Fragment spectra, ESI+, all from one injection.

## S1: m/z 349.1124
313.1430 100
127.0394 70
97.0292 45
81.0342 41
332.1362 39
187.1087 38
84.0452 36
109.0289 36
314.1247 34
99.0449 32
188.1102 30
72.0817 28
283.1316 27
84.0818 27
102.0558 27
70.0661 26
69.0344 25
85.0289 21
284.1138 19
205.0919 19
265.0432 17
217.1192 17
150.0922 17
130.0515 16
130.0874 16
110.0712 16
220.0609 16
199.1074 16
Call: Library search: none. Formula: undetermined. Fragments with one fitting formula: 127.0394 C6H7O3+, 109.0289 C6H5O2+, 102.0558 C4H8NO2+, 99.0449 C5H7O2+, 97.0292 C5H5O2+, 85.0289 C4H5O2+, 84.0452 C4H6NO+, 81.0342 C5H5O+. Commonly read as 84.0452 (glutamate or glutamine fragment), though other structures fit. Retention time: 249 s.

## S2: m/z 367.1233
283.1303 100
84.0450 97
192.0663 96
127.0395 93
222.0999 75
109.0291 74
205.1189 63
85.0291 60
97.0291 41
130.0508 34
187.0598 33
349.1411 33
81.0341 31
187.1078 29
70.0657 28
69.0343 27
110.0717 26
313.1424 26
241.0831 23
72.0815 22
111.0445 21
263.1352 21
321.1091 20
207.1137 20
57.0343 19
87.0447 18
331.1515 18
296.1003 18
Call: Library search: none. Formula: undetermined. Losses from the precursor: C6H12O6 to 187.0598. Fragments with one fitting formula: 130.0508 C5H8NO3+, 127.0395 C6H7O3+, 111.0445 C6H7O2+, 110.0717 C5H8N3+, 109.0291 C6H5O2+, 97.0291 C5H5O2+, 87.0447 C4H7O2+, 85.0291 C4H5O2+, 84.0450 C4H6NO+, 81.0341 C5H5O+, 72.0815 C4H10N+, 70.0657 C4H8N+. Commonly read as 110.0717 (histidine immonium), 84.0450 (glutamate or glutamine fragment), 70.0657 (proline immonium), though other structures fit. Retention time: 248 s.

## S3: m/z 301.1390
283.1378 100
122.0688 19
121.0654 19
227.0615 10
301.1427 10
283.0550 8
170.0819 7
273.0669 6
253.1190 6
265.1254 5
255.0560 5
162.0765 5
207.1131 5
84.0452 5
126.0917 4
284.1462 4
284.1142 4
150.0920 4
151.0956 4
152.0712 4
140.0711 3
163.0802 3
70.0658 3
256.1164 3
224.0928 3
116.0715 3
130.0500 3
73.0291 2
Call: Ion formula C13H21N2O6+; adduct and structure open. This ion alone may not settle the call. Much of the strong signal is not assigned to this ion. Retention time: 249 s.

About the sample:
Source given for the study: cereal vinegar sediment (food)
Mass spectrometer: Q Exactive HF-X
Preparation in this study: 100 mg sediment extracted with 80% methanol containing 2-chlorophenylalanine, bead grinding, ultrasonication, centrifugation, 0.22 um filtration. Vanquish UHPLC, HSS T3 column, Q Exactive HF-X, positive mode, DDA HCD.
Sample metadata: extract: 80% methanol; material: cereal vinegar sediment; method: positive mode, HSS T3, Q Exactive HF-X
Project: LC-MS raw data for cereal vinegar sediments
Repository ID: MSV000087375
